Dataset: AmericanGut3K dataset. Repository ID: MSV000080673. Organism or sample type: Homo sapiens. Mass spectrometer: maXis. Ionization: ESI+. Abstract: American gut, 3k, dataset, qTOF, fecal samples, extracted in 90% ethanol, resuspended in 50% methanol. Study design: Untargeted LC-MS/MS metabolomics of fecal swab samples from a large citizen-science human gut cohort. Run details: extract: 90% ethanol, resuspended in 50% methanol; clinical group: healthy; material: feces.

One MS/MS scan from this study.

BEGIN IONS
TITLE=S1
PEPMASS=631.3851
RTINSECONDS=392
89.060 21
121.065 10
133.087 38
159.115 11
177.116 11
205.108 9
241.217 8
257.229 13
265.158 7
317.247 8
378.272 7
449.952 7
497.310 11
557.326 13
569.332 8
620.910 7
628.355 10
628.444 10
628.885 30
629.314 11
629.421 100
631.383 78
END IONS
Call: By mass alone: 121.065 C8H9O+, 89.060 C4H9O2+. Often a marker: 89.060 (polyethylene glycol unit); isomers are possible. No formula scored well. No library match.
